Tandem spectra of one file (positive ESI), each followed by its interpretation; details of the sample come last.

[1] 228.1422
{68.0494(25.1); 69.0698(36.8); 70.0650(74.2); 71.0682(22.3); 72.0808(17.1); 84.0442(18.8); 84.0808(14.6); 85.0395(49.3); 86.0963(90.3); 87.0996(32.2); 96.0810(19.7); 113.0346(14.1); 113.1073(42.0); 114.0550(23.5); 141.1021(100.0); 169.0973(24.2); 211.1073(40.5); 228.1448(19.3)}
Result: Likely formula C11H18N2O3 ([M+H]+, ion C11H19N2O3+). Class: Carboxylic acids and derivatives. The selected precursor is its M+1 isotope peak. Confidence 0.85. The spectrum may be mixed. It comes off at 1.7 min. CE 50.

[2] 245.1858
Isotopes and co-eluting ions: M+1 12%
{69.0698(6.0) [C5H9+ (loss of C7H16N2O3)]; 86.0963(100.0) [C5H12N+ (loss of C7H13NO3)]; 181.0971(11.7)}
Result: Tentatively H-Leu-Ile-OH, CCC(C)C(NC(=O)C(N)CC(C)C)C(=O)O or a related isomer (C12H24N2O3, [M+H]+). Class: Carboxylic acids and derivatives. Confidence 0.57. It comes off at 1.7 min. CE 50.

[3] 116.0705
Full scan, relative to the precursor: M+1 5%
{70.0650(100.0) [C4H8N+ (loss of CH2O2)]; 116.0705(23.6) [C5H10NO2+ (precursor)]}
Result: Likely formula C5H9NO2 ([M+H]+, ion C5H10NO2+). Class: Carboxylic acids and derivatives. This scan alone may not settle the call. Confidence 0.78. It comes off at 1.7 min. CE 50.
Chance of each structure for C5H9NO2 [M+H]+: Proline, O=C(O)C1CCCN1 (0.33); other (0.67)

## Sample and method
Organism: Escherichia coli
MS platform: Thermo Orbitrap Exploris 240
Sample: strain: clinical isolate; material: culture supernatant; dose: 4x MIC; time: 2 h
Title: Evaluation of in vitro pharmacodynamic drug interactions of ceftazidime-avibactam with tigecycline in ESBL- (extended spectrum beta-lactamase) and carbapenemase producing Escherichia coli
